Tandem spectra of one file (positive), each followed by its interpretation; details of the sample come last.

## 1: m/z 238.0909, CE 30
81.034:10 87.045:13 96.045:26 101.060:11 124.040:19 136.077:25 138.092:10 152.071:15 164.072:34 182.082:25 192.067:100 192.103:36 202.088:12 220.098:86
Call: Best ion formula, uncertain: C11H13N2O4+. The selected precursor is its M+1 isotope peak.

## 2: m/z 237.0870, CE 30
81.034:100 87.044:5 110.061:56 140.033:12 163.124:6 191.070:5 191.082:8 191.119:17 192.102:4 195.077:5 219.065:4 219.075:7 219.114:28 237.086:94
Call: C11H13N2O4+; most likely C11H12N2O4 as [M+H]+. No structure assigned. A better scan would help confirm this.
Peak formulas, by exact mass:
237.086 = precursor
195.077 = C9H11N2O3+ (C2H2O lost)
191.082 = C10H11N2O2+ (CH2O2 lost)
110.061 = C6H8NO+ (C5H5NO3 lost)
87.044 = C4H7O2+ (C7H6N2O2 lost)
81.034 = C5H5O+ (C6H8N2O3 lost)

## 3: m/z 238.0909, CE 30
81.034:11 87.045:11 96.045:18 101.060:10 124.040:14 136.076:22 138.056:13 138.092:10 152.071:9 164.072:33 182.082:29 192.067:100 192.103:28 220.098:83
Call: Best ion formula, uncertain: C11H13N2O4+. The selected precursor is its M+1 isotope peak.

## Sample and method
MS platform: Thermo Orbitrap Exploris 480
Extract: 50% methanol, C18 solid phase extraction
Clinical group: ME/CFS patient
Material: feces
Sample: condition: MECFS; sample source: Fecal sample; chromatography: Reversed phase; CORTECS UPLC T3 (50 x 2.1mm, 1.6um)
Title: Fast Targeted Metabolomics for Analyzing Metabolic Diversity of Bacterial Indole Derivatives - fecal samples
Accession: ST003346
